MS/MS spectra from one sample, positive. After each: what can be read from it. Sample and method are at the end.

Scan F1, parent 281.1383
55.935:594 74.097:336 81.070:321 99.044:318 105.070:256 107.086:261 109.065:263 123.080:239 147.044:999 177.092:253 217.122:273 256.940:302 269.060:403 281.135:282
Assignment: C15H21O5+; most likely C15H20O5 as [M+H]+. No structure assigned. (p = 0.89). RT 161 s.
Peak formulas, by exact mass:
- m/z 81.070 C6H9+
- m/z 99.044 C5H7O2+
- m/z 105.070 C8H9+
- m/z 107.086 C8H11+
- m/z 109.065 C7H9O+
- m/z 123.080 C8H11O+
- m/z 147.044 C9H7O2+
- m/z 177.092 C11H13O2+
- m/z 217.122 C14H17O2+

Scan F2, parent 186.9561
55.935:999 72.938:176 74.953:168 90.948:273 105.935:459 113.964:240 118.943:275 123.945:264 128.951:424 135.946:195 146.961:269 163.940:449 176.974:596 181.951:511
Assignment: Reads as inorganic or metal-containing ion. (p = 0.80). RT 161 s.

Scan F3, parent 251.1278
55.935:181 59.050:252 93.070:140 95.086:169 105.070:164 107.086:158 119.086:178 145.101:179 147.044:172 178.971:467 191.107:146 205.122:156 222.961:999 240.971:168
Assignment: C14H19O4+; most likely C14H18O4 as [M+H]+. No structure assigned. (p = 0.91). RT 162 s.
Peak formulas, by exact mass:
- m/z 59.050 C3H7O+
- m/z 93.070 C7H9+
- m/z 95.086 C7H11+
- m/z 105.070 C8H9+
- m/z 107.086 C8H11+
- m/z 119.086 C9H11+
- m/z 145.101 C11H13+
- m/z 147.044 C9H7O2+
- m/z 191.107 C12H15O2+
- m/z 205.122 C13H17O2+

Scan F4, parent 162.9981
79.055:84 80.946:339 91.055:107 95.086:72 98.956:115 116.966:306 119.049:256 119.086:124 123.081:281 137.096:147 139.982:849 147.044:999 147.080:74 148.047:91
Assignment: Reads as inorganic or metal-containing ion. A better scan would help confirm this. (p = 0.78). RT 162 s.

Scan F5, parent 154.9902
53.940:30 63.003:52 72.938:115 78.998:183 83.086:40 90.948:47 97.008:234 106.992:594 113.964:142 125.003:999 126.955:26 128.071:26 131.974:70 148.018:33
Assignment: Probably not a sample metabolite as such: iron adduct ion, FeC4H7N2O+. A better scan would help confirm this. (p = 0.89). RT 162 s.

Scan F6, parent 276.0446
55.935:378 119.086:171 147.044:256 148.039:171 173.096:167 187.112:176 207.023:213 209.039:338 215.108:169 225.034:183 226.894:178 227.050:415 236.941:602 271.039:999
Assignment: Formula: undetermined. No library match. RT 163 s.

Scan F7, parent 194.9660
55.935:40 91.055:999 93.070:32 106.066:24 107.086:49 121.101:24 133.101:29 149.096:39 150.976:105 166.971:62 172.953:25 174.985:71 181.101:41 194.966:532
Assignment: Precursor loses CO2 to 150.976. Formula: undetermined. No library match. RT 163 s.

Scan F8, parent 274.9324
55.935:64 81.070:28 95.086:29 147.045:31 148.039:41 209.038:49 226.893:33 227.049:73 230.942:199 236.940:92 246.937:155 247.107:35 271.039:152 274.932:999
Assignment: Precursor loses CO to 246.937, CO2 to 230.942. Formula: undetermined. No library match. RT 163 s.

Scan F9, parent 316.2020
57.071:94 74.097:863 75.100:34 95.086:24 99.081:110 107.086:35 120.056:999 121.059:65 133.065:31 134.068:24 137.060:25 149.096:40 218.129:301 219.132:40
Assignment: By mass alone: 120.056 C6H6N3+, 99.081 C6H11O+, 74.097 C4H12N+. Tentative formulas, best first: C18H26N3O2+ 0.27. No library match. RT 163 s.

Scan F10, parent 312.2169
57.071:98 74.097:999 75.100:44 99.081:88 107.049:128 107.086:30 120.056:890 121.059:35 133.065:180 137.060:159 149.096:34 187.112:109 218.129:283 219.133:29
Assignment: Best ion formula, uncertain: C17H30NO4+. (p = 0.84). RT 164 s.
Peak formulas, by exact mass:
- m/z 57.071 C4H9+
- m/z 99.081 C6H11O+
- m/z 107.049 C7H7O+
- m/z 133.065 C9H9O+
- m/z 137.060 C8H9O2+

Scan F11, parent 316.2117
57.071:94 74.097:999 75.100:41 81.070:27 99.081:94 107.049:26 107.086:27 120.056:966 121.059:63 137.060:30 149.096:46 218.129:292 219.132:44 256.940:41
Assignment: Best ion formula, uncertain: C16H30NO5+. RT 164 s.

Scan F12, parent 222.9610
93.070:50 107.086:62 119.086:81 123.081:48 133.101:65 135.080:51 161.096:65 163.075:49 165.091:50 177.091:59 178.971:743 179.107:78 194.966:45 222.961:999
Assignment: Precursor loses CO2 to 178.971. Formula: undetermined. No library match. RT 164 s.

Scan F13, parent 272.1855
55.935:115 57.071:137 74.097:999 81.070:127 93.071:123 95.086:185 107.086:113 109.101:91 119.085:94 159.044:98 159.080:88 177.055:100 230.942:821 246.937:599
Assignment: Best ion formula, uncertain: C14H26NO4+. (p = 0.57). RT 165 s.
Peak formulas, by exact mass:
- m/z 57.071 C4H9+
- m/z 74.097 C4H12N+
- m/z 81.070 C6H9+
- m/z 93.071 C7H9+
- m/z 95.086 C7H11+
- m/z 107.086 C8H11+
- m/z 109.101 C8H13+
- m/z 119.085 C9H11+
- m/z 159.080 C11H11O+

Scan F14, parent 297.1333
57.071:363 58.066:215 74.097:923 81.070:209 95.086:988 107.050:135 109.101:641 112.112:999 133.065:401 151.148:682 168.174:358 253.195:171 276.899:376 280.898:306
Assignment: C15H21O6+; most likely C15H20O6 as [M+H]+. No structure assigned. A better scan would help confirm this. (p = 0.88). RT 165 s.
Peak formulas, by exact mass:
- m/z 57.071 C4H9+
- m/z 81.070 C6H9+
- m/z 95.086 C7H11+
- m/z 107.050 C7H7O+
- m/z 109.101 C8H13+
- m/z 133.065 C9H9O+
- m/z 151.148 C11H19+

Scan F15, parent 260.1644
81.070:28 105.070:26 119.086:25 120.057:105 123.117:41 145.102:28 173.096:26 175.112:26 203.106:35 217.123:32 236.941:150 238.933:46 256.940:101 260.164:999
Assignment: Best ion formula, uncertain: C16H22NO2+. (p = 0.54). RT 165 s.
Peak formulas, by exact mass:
- m/z 81.070 C6H9+
- m/z 105.070 C8H9+
- m/z 119.086 C9H11+
- m/z 120.057 C8H8O+•
- m/z 123.117 C9H15+
- m/z 145.102 C11H13+
- m/z 173.096 C12H13O+
- m/z 175.112 C12H15O+
- m/z 203.106 C13H15O2+
- m/z 217.123 C14H17O2+
- m/z 260.164 C16H22NO2+ precursor

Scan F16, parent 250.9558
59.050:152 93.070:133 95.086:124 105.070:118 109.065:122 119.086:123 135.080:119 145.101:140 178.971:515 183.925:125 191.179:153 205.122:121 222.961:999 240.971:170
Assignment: Precursor loses CO to 222.961. Formula: undetermined. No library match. RT 165 s.

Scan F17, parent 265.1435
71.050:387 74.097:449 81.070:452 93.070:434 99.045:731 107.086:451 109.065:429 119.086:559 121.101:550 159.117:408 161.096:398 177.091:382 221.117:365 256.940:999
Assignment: C15H21O4+; most likely C15H20O4 as [M+H]+. No structure assigned. (p = 0.83). RT 166 s.
Peak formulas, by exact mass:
- m/z 71.050 C4H7O+
- m/z 81.070 C6H9+
- m/z 93.070 C7H9+
- m/z 99.045 C5H7O2+
- m/z 107.086 C8H11+
- m/z 109.065 C7H9O+
- m/z 119.086 C9H11+
- m/z 159.117 C12H15+
- m/z 161.096 C11H13O+
- m/z 177.091 C11H13O2+

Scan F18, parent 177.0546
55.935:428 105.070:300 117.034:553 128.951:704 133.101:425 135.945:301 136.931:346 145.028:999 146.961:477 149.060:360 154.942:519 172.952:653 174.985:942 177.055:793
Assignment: Best ion formula, uncertain: C10H9O3+. Some main peaks are unassigned, so the spectrum may be mixed. RT 166 s.

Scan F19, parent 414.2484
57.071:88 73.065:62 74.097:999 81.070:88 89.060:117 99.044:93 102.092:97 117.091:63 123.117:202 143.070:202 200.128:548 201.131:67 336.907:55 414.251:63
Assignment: Tentative formulas, best first: C21H36NO7+ 0.82. If C21H36NO7+: main product ions: 200.128 C10H18NO3+, 143.070 C7H11O3+, 123.117 C9H15+, 117.091 C6H13O2+, 99.044 C5H7O2+, 89.060 C4H9O2+, 81.070 C6H9+, 73.065 C4H9O+, 57.071 C4H9+. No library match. RT 166 s.

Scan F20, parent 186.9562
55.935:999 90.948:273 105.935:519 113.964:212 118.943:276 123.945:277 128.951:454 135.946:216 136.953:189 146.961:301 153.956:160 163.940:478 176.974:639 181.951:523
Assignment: Reads as inorganic or metal-containing ion. (p = 0.80). RT 166 s.

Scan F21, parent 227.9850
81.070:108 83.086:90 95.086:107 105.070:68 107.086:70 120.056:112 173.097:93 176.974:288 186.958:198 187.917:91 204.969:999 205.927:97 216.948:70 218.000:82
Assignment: Formula: undetermined. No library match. RT 167 s.

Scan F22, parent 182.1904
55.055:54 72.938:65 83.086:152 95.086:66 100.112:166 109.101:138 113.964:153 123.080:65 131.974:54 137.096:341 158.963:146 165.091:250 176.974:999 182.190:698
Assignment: Ion formula C12H24N+; adduct and structure open. Some main peaks are unassigned, so the spectrum may be mixed. RT 167 s.

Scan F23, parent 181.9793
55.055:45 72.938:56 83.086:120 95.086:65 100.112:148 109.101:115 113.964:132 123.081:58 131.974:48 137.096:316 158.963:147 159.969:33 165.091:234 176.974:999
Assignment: Reads as inorganic or metal-containing ion. (p = 0.80). RT 167 s.

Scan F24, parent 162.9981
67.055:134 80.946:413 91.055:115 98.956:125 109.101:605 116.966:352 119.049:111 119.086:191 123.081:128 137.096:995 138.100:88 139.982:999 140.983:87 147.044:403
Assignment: Reads as inorganic or metal-containing ion. A better scan would help confirm this. (p = 0.78). RT 168 s.

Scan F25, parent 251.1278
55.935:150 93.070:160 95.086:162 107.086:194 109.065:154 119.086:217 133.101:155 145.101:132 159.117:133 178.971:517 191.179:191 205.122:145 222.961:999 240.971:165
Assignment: C14H19O4+; most likely C14H18O4 as [M+H]+. No structure assigned. (p = 0.88). RT 168 s.
Peak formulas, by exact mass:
- m/z 93.070 C7H9+
- m/z 95.086 C7H11+
- m/z 107.086 C8H11+
- m/z 109.065 C7H9O+
- m/z 119.086 C9H11+
- m/z 145.101 C11H13+
- m/z 159.117 C12H15+
- m/z 205.122 C13H17O2+

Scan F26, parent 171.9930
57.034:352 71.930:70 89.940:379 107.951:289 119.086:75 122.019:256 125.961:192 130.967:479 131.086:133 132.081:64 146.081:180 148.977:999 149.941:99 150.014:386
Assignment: Probably not a sample metabolite as such: iron adduct ion, FeC4H8N2O2+. A better scan would help confirm this. (p = 0.92). RT 168 s.

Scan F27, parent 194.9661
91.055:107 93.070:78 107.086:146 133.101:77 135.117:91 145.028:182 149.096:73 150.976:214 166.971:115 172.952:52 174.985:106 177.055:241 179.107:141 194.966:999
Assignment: Precursor loses CO to 166.971, CO2 to 150.976. Formula: undetermined. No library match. RT 168 s.

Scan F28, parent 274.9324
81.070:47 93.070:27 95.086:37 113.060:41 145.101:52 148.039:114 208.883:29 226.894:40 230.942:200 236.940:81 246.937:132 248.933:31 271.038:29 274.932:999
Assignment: Precursor loses CO to 246.937, CO2 to 230.942. Formula: undetermined. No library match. RT 168 s.

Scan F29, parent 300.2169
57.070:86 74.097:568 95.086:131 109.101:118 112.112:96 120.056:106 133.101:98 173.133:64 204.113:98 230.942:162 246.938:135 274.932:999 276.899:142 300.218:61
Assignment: Ion formula C16H30NO4+; adduct and structure open. Some main peaks are unassigned, so the spectrum may be mixed. RT 169 s.

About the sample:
Source given for the study: environmental samples
Instrument: Q Exactive HF
Study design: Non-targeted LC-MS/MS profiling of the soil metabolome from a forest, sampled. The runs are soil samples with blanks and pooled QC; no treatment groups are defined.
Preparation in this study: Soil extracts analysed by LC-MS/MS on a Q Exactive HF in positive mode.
Material: forest soil
Setting: forest
Method: positive mode LC-MS/MS, Q Exactive HF
Title: Tuebingen Forest Soil Meta-Metabolome
